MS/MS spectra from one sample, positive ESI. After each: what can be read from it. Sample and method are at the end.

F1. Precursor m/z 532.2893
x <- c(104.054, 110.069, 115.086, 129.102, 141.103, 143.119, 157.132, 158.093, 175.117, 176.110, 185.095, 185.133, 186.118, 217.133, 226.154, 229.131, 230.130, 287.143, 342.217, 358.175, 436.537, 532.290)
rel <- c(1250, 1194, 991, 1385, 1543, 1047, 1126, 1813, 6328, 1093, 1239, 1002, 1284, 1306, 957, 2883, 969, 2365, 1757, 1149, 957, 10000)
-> Low-mass fragments fit 143.119 C7H15N2O+, 141.103 C7H13N2O+, 115.086 C5H11N2O+. RT = 3.0 min

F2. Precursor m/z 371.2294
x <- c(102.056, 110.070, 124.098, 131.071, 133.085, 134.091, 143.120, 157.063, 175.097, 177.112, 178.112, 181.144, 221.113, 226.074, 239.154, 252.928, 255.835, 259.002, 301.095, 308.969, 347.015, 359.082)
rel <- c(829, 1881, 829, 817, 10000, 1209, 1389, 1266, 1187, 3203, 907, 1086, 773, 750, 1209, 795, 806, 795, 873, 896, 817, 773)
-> Ion formula probably C16H35O9+. A better scan would help confirm this. RT = 3.1 min.
Fragment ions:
131.071 C6H11O3+
133.085 C6H13O3+
175.097 C8H15O4+
177.112 C8H17O4+

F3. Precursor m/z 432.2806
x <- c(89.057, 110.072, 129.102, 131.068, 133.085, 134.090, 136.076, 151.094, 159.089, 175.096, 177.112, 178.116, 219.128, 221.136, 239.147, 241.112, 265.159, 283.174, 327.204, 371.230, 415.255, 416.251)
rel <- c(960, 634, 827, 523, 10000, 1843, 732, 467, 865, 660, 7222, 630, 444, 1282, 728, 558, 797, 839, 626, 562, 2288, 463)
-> Likely Nonaethylene glycol, OCCOCCOCCOCCOCCOCCOCCOCCOCCO (C18H38O10, [M+NH4]+). RT = 3.2 min.
Structure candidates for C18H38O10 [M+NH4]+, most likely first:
74% Nonaethylene glycol, OCCOCCOCCOCCOCCOCCOCCOCCOCCO
26% none of these
Fragment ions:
133.085 C6H13O3+
175.096 C8H15O4+
177.112 C8H17O4+
221.136 C10H21O5+
239.147 C10H23O6+
283.174 C12H27O7+
415.255 C18H39O10+ (loss of NH3)
416.251 C17H38NO10+ (loss of CH4)

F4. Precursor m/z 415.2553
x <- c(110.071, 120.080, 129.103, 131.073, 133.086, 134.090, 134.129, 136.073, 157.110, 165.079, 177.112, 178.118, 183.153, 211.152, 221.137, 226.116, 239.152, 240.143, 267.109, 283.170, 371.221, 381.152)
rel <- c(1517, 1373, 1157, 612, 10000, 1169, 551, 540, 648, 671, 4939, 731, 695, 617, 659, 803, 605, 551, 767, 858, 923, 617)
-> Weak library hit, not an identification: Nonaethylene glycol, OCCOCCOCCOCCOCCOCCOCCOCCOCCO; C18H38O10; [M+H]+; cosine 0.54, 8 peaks. Low-mass fragments fit 134.129 C5H16N3O+, 120.080 C8H10N+. RT = 3.3 min

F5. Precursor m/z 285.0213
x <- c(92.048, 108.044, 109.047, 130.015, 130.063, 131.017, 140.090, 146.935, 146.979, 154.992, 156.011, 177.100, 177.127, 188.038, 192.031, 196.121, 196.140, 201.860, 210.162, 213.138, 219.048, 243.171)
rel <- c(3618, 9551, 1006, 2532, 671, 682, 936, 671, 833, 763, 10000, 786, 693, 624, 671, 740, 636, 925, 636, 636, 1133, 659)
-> Tentatively Sulfachloropyridazine, Nc1ccc(S(=O)(=O)Nc2ccc(Cl)nn2)cc1 (C10H9ClN4O2S, [M+H]+). RT = 3.7 min.
Structure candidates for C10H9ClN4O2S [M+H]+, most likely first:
58% Sulfachloropyridazine, Nc1ccc(S(=O)(=O)Nc2ccc(Cl)nn2)cc1
26% Sulfaclozine, Nc1ccc(S(=O)(=O)Nc2cncc(Cl)n2)cc1
16% none of these
Fragment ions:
108.044 C6H6NO+
130.015 C4H5ClN3+
156.011 C6H6NO2S+
192.031 C9H7ClN3+ (loss of CH3NO2S)

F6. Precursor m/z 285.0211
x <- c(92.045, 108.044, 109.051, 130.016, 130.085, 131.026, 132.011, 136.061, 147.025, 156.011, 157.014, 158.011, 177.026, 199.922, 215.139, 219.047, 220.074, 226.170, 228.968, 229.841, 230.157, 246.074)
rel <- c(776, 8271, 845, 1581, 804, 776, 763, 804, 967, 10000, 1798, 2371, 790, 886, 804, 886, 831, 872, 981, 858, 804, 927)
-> Tentatively Sulfaclozine, Nc1ccc(S(=O)(=O)Nc2cncc(Cl)n2)cc1 (C10H9ClN4O2S, [M+H]+). RT = 3.8 min.
Structure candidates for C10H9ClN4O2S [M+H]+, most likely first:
58% Sulfaclozine, Nc1ccc(S(=O)(=O)Nc2cncc(Cl)n2)cc1
34% Sulfachloropyridazine, Nc1ccc(S(=O)(=O)Nc2ccc(Cl)nn2)cc1
8% none of these
Fragment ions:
108.044 C6H6NO+
109.051 C4H5N4+
130.016 C4H5ClN3+
132.011 C4H6NO2S+
156.011 C6H6NO2S+
158.011 C5H5ClN3O+

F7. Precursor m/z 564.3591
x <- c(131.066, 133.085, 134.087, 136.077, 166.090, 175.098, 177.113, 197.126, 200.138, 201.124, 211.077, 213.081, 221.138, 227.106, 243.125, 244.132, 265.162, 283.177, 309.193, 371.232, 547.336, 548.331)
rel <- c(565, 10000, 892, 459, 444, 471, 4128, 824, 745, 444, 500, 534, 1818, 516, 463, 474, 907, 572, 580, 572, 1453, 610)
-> Likely dodecaethylene glycol, OCCOCCOCCOCCOCCOCCOCCOCCOCCOCCOCCOCCO (C24H50O13, [M+NH4]+). RT = 3.8 min.
Structure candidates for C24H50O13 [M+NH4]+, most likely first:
77% dodecaethylene glycol, OCCOCCOCCOCCOCCOCCOCCOCCOCCOCCOCCOCCO
23% none of these
Fragment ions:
133.085 C6H13O3+
177.113 C8H17O4+
221.138 C10H21O5+
227.106 C15H15O2+
244.132 C15H18NO2+
265.162 C12H25O6+
548.331 C23H50NO13+ (loss of CH4)

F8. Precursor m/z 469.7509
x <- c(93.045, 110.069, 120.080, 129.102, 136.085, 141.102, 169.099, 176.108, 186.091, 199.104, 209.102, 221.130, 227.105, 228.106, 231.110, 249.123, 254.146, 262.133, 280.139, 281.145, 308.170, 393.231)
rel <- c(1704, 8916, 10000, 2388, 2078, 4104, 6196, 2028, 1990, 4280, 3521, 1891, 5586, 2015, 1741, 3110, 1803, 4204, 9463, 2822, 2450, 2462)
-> Unassigned. RT = 3.9 min

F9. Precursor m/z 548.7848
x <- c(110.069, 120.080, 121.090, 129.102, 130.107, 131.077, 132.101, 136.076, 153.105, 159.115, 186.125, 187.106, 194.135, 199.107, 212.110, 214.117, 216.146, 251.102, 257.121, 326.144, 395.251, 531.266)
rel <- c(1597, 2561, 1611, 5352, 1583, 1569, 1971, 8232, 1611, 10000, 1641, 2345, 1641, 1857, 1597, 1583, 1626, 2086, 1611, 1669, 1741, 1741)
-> Low-mass fragments fit 120.080 C8H10N+. RT = 4.2 min

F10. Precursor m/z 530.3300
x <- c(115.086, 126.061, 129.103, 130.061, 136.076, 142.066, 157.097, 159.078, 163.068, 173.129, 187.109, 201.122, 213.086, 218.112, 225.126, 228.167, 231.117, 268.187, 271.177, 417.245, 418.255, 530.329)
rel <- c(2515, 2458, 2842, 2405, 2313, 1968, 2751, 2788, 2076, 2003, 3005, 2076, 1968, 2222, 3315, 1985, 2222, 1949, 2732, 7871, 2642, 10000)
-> C23H44N7O7+; most likely C23H43N7O7 as [M+H]+. No structure assigned. A better scan would help confirm this. RT = 4.2 min.
Fragment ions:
115.086 C5H11N2O+
130.061 C4H8N3O2+
136.076 C8H10NO+
142.066 C10H8N+
157.097 C7H13N2O2+
173.129 C8H17N2O2+
187.109 C8H15N2O3+
201.122 C9H17N2O3+
213.086 C9H13N2O4+
225.126 C16H17O+
231.117 C18H15+
271.177 C12H23N4O3+
530.329 C23H44N7O7+ (precursor)

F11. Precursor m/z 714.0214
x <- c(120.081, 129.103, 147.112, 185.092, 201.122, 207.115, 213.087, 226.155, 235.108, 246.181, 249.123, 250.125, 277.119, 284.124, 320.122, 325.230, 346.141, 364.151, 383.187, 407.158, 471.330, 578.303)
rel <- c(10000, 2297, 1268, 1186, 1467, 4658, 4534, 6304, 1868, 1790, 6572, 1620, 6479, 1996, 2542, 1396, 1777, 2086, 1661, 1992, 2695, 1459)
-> Low-mass fragments fit 120.081 C8H10N+. RT = 4.4 min

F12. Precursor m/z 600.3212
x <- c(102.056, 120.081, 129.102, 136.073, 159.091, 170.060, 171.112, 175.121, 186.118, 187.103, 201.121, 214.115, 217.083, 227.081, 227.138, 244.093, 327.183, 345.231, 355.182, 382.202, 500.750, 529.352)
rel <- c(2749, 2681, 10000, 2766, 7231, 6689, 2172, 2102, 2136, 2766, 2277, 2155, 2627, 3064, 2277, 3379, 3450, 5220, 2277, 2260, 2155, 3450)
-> Low-mass fragments fit 120.081 C8H10N+. RT = 4.6 min

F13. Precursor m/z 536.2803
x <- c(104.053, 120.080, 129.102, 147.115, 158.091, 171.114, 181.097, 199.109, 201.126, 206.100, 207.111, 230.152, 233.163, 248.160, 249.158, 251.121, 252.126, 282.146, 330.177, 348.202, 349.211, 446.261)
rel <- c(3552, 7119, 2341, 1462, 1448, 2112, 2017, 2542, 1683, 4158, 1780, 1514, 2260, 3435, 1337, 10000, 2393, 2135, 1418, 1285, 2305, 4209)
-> Low-mass fragments fit 120.080 C8H10N+. RT = 4.7 min

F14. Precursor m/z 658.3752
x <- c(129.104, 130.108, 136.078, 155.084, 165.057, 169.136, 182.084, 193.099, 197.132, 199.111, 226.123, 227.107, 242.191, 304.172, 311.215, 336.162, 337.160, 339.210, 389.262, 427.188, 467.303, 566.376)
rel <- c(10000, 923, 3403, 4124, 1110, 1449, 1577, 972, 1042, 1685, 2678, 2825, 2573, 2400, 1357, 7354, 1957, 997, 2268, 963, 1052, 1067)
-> Not annotated. RT = 4.8 min

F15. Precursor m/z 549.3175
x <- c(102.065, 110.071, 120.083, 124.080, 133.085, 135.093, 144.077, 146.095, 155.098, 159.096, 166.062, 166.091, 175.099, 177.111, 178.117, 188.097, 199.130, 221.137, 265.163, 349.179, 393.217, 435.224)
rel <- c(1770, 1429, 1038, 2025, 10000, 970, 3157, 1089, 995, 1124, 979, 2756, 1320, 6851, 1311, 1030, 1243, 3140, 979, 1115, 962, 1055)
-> Low-mass fragments fit 102.065 C3H8N3O+. RT = 4.9 min

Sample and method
Source: Homo sapiens
MS platform: maXis
Study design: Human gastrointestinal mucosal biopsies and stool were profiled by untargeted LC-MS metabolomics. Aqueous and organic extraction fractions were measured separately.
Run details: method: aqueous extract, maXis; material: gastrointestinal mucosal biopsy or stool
Study: Human dataset
Keywords: Human, Gastrointestinal tract
